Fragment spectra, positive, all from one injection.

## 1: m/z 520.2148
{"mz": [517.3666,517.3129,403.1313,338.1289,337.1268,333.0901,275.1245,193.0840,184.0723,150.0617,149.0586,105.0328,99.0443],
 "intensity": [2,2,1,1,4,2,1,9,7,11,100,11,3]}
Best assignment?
Ion C26H34NO10+, likely [M+NH4]+ of C26H30O10; structure open. Likely class: Benzene and substituted derivatives. This scan alone may not settle the call. (p = 0.90). RT = 6.2 min.
Structure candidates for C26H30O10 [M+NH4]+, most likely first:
- 21% O=C(CCC(=O)OCCOCCOC(=O)c1ccccc1)OCCOCCOC(=O)c1ccccc1 (in silico)
- 79% other
Peak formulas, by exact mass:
- 193.0840 = C11H13O3+
- 149.0586 = C9H9O2+
- 105.0328 = C7H5O+

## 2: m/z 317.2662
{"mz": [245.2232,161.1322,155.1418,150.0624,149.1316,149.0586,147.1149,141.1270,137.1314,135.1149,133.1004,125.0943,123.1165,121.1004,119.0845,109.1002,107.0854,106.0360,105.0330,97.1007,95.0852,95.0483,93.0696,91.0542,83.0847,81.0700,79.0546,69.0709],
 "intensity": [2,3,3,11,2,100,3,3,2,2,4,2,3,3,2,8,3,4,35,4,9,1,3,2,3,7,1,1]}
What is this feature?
Ion C18H37O4+, likely [M+H]+ of C18H36O4; structure open. RT = 6.2 min

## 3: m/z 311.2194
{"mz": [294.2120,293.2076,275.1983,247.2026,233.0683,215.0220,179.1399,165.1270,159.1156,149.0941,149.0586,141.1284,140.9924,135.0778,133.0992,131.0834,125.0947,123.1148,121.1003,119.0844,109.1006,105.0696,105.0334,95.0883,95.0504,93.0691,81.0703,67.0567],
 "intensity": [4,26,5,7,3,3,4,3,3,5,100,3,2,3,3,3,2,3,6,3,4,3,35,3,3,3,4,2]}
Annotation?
Ion C18H31O4+, likely [M+H]+ of C18H30O4; structure open. (p = 0.88). RT = 6.3 min.
Peak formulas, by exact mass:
- 293.2076 = C18H29O3+ (H2O lost)
- 275.1983 = C18H27O2+ (2 H2O lost)
- 247.2026 = C17H27O+ (CH2O2 + H2O lost)
- 149.0941 = C10H13O+
- 149.0586 = C9H9O2+
- 121.1003 = C9H13+
- 105.0334 = C7H5O+
- 81.0703 = C6H9+

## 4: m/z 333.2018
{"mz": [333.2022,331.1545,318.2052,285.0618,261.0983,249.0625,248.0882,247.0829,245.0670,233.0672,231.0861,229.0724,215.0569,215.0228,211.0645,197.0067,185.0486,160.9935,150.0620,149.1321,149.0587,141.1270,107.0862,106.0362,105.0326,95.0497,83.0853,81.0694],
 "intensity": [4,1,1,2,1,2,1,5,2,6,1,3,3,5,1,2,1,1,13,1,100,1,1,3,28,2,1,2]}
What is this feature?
Ion C18H30NaO4+, likely [M+Na]+ of C18H30O4; structure open. This ion alone may not settle the call. (p = 0.83). RT = 6.3 min

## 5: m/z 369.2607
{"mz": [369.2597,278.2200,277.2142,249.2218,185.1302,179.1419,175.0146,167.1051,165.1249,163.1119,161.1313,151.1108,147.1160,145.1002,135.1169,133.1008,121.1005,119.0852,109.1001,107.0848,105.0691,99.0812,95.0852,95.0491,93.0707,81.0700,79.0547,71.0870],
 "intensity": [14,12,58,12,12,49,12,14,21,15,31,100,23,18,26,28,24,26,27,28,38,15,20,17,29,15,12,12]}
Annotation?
Probably MG 18:3;O, C21H36O5, as [M+H]+. (p = 0.71). RT = 6.4 min.
Peak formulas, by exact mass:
- 369.2597 = C21H37O5+ precursor
- 277.2142 = C18H29O2+ (C3H8O3 lost)
- 249.2218 = C17H29O+
- 185.1302 = C14H17+
- 179.1419 = C12H19O+
- 167.1051 = C10H15O2+
- 163.1119 = C11H15O+
- 161.1313 = C12H17+
- 151.1108 = C10H15O+
- 147.1160 = C11H15+
- 145.1002 = C11H13+
- 135.1169 = C10H15+
- 133.1008 = C10H13+
- 121.1005 = C9H13+
- 119.0852 = C9H11+
- 109.1001 = C8H13+
- 107.0848 = C8H11+
- 105.0691 = C8H9+
- 99.0812 = C6H11O+
- 95.0852 = C7H11+
- 95.0491 = C6H7O+
- 93.0707 = C7H9+
- 81.0700 = C6H9+
- 79.0547 = C6H7+
- 71.0870 = C5H11+

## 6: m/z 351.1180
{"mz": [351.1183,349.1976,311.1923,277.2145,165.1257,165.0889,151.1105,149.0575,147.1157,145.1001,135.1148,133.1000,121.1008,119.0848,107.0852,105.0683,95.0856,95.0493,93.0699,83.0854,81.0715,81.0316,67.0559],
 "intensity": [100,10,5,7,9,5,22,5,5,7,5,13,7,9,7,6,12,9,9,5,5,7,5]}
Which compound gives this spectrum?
Tentative composition C21H19O5+. This scan alone may not settle the call. (p = 0.89). RT = 6.4 min.
Peak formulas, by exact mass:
- 351.1183 = C21H19O5+ precursor
- 165.0889 = C10H13O2+
- 149.0575 = C9H9O2+
- 145.1001 = C11H13+
- 133.1000 = C10H13+
- 121.1008 = C9H13+
- 119.0848 = C9H11+
- 107.0852 = C8H11+
- 105.0683 = C8H9+
- 95.0856 = C7H11+
- 95.0493 = C6H7O+
- 93.0699 = C7H9+
- 83.0854 = C6H11+
- 81.0715 = C6H9+
- 81.0316 = C5H5O+
- 67.0559 = C5H7+

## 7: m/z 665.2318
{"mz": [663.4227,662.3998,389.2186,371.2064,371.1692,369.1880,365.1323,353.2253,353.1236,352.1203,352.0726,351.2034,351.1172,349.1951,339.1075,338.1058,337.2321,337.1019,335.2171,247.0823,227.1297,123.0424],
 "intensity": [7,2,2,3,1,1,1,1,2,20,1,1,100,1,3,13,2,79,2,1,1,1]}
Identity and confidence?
Formula candidates: C28H41O18+ 0.11. RT = 6.4 min

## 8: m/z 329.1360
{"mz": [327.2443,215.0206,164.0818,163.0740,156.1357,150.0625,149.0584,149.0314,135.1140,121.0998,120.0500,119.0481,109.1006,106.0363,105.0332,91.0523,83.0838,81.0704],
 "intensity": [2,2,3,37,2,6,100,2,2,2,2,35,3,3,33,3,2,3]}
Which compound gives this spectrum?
[M+H]+ of C19H20O5; best candidate, uncertain: 2-(2-benzoyloxyethoxy)ethyl 4-methylbenzoate, Cc1ccc(C(=O)OCCOCCOC(=O)c2ccccc2)cc1. Likely class: Benzene and substituted derivatives. (p = 0.60). RT = 6.4 min.
Structure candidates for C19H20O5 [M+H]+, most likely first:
- 60% 2-(2-benzoyloxyethoxy)ethyl 4-methylbenzoate, Cc1ccc(C(=O)OCCOCCOC(=O)c2ccccc2)cc1
- 40% other
Peak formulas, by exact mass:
- 163.0740 = C10H11O2+
- 149.0584 = C9H9O2+
- 119.0481 = C8H7O+
- 105.0332 = C7H5O+

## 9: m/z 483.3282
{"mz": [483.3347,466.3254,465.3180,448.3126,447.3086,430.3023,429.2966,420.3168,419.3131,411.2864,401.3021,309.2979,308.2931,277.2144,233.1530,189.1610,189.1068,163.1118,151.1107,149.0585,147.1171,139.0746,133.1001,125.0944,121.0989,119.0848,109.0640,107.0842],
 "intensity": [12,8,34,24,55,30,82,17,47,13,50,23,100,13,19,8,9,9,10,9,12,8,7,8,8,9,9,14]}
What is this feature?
Tentative composition C27H47O7+. This scan alone may not settle the call. (p = 0.89). RT = 6.5 min.
Peak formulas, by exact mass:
- 483.3347 = C27H47O7+ precursor
- 465.3180 = C27H45O6+ (H2O lost)
- 447.3086 = C27H43O5+ (2 H2O lost)
- 429.2966 = C27H41O4+ (3 H2O lost)
- 419.3131 = C26H43O4+ (CH2O2 + H2O lost)
- 411.2864 = C27H39O3+ (H8O4 lost)
- 401.3021 = C26H41O3+ (CH6O4 lost)
- 277.2144 = C18H29O2+
- 233.1530 = C15H21O2+
- 163.1118 = C11H15O+
- 151.1107 = C10H15O+
- 149.0585 = C9H9O2+
- 147.1171 = C11H15+
- 139.0746 = C8H11O2+
- 133.1001 = C10H13+
- 125.0944 = C8H13O+
- 119.0848 = C9H11+
- 109.0640 = C7H9O+
- 107.0842 = C8H11+

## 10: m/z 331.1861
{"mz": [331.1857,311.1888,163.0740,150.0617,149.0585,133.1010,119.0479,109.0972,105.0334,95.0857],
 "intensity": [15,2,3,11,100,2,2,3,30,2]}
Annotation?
[M+Na]+ of C18H28O4; best candidate, uncertain: 2-(2-heptoxyethoxy)ethyl benzoate, CCCCCCCOCCOCCOC(=O)c1ccccc1. (p = 0.58). RT = 6.5 min.
Structure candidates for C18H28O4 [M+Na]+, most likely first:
- 58% 2-(2-heptoxyethoxy)ethyl benzoate, CCCCCCCOCCOCCOC(=O)c1ccccc1
- 42% other
Peak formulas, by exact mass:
- 331.1857 = C18H28NaO4+ precursor
- 105.0334 = C7H5O+

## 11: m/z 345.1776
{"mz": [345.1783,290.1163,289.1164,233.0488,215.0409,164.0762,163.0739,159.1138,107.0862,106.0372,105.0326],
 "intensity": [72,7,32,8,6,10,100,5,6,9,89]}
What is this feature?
Ion C15H31NaO5P+, likely [M+Na]+ of C15H31O5P; structure open. Likely class: Organic phosphonic acids and derivatives. This scan alone may not settle the call. (p = 0.72). RT = 6.5 min.
Structure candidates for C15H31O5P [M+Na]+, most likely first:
- 33% butyl 3-dibutoxyphosphorylpropanoate, CCCCOC(=O)CCP(=O)(OCCCC)OCCCC
- 5% butyl 2-dibutoxyphosphorylpropanoate, CCCCOC(=O)C(C)P(=O)(OCCCC)OCCCC
- 62% other
Peak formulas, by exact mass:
- 345.1783 = C15H31NaO5P+ precursor
- 289.1164 = C11H23NaO5P+ (C4H8 lost)
- 107.0862 = C8H11+

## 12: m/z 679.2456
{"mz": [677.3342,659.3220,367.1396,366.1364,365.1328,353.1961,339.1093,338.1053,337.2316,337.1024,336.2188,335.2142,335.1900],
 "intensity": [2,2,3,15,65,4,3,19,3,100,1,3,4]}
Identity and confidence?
Tentative composition C38H40NaO10+. This ion alone may not settle the call. (p = 0.56). RT = 6.6 min

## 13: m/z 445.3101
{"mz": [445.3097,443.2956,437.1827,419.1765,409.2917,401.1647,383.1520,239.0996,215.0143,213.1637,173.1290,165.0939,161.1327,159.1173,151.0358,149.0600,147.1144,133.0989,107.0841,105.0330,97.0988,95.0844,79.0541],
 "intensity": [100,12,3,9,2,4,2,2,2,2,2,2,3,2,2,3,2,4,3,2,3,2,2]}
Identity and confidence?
Tentative composition C31H41O2+. RT = 6.6 min

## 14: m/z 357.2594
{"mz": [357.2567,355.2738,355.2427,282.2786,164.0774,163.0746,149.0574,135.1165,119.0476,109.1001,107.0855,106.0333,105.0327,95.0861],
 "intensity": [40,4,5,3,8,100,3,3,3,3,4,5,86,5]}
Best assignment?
No confident match or formula. RT = 6.6 min

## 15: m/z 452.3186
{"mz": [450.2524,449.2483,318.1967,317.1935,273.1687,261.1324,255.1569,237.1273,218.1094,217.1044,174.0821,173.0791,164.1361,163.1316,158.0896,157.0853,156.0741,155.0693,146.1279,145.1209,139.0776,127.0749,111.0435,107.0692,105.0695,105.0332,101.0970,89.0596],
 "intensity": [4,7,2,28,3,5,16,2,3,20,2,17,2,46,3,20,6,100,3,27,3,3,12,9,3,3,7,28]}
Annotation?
[M+NH4]+ of C22H42O8; best candidate, uncertain: Bis[2-(2-butoxyethoxy)ethyl] hexandioate, CCCCOCCOCCOC(=O)CCCCC(=O)OCCOCCOCCCC. (p = 0.66). RT = 6.7 min.
Structure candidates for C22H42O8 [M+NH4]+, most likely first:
- 66% Bis[2-(2-butoxyethoxy)ethyl] hexandioate, CCCCOCCOCCOC(=O)CCCCC(=O)OCCOCCOCCCC
- 5% bis[2-[2-(2-methylpropoxy)ethoxy]ethyl] hexanedioate, CC(C)COCCOCCOC(=O)CCCCC(=O)OCCOCCOCC(C)C
- 29% other
Peak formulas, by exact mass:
- 217.1044 = C10H17O5+
- 173.0791 = C8H13O4+
- 163.1316 = C8H19O3+
- 157.0853 = C8H13O3+
- 155.0693 = C8H11O3+
- 145.1209 = C8H17O2+
- 111.0435 = C6H7O2+
- 107.0692 = C4H11O3+
- 101.0970 = C6H13O+
- 89.0596 = C4H9O2+

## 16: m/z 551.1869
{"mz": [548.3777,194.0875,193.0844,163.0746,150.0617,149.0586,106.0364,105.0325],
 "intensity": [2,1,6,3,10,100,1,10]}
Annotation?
Tentative composition C30H31O10+. This scan alone may not settle the call. (p = 0.82). RT = 6.7 min.
Peak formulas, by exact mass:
- 193.0844 = C11H13O3+
- 149.0586 = C9H9O2+
- 105.0325 = C7H5O+

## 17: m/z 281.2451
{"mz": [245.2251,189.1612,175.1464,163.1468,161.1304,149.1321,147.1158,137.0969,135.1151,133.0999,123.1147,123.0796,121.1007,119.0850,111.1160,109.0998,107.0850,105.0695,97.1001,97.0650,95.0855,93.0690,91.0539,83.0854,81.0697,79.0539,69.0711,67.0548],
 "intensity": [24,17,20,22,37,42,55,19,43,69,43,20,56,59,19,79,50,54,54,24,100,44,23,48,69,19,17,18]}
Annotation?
Tentative composition C18H33O2+. This scan alone may not settle the call. (p = 0.90). RT = 6.7 min.
Peak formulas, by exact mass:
- 245.2251 = C18H29+ (2 H2O lost)
- 163.1468 = C12H19+
- 149.1321 = C11H17+
- 147.1158 = C11H15+
- 137.0969 = C9H13O+
- 135.1151 = C10H15+
- 133.0999 = C10H13+
- 123.1147 = C9H15+
- 123.0796 = C8H11O+
- 121.1007 = C9H13+
- 119.0850 = C9H11+
- 111.1160 = C8H15+
- 109.0998 = C8H13+
- 107.0850 = C8H11+
- 105.0695 = C8H9+
- 97.1001 = C7H13+
- 97.0650 = C6H9O+
- 95.0855 = C7H11+
- 93.0690 = C7H9+
- 91.0539 = C7H7+
- 83.0854 = C6H11+
- 81.0697 = C6H9+
- 79.0539 = C6H7+
- 69.0711 = C5H9+
- 67.0548 = C5H7+

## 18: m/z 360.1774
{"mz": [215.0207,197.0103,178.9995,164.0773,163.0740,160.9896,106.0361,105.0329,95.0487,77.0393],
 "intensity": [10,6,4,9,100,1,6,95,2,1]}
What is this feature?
[M+NH4]+ of C20H22O5; best candidate, uncertain: Di(propylene glycol) dibenzoate, CC(COCC(C)OC(=O)c1ccccc1)OC(=O)c1ccccc1. (p = 0.62). RT = 6.8 min.
Structure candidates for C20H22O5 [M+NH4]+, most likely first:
- 62% Di(propylene glycol) dibenzoate, CC(COCC(C)OC(=O)c1ccccc1)OC(=O)c1ccccc1
- 14% 2-(2-benzoyloxypropoxy)propyl benzoate, CC(COC(=O)c1ccccc1)OCC(C)OC(=O)c1ccccc1
- 6% 2-(1-benzoyloxypropan-2-yloxy)propyl benzoate, CC(COC(=O)c1ccccc1)OC(C)COC(=O)c1ccccc1
- 4% 3-(3-benzoyloxypropoxy)propyl benzoate, O=C(OCCCOCCCOC(=O)c1ccccc1)c1ccccc1
- 14% other
Peak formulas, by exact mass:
- 163.0740 = C10H11O2+
- 105.0329 = C7H5O+

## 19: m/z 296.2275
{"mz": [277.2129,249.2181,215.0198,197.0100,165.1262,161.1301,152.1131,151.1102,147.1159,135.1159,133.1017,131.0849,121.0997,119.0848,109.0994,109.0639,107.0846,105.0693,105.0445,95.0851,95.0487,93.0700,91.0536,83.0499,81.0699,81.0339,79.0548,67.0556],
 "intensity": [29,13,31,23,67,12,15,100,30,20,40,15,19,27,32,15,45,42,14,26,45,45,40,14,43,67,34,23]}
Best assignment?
Tentatively the lipid FA 18:3;O (C18H30O3, [M+H]+). What was isolated is the M+1 isotope of that ion. (p = 0.54). RT = 6.8 min

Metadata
Sample origin: Homo sapiens
Acquired on: maXis
Study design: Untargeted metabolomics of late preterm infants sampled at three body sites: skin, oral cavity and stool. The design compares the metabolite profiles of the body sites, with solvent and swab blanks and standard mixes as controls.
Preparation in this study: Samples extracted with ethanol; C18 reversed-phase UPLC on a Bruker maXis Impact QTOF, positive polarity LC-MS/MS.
Material: feces
Clinical group: healthy late preterm infant
Method: C18 RP-UPLC maXis Impact positive mode
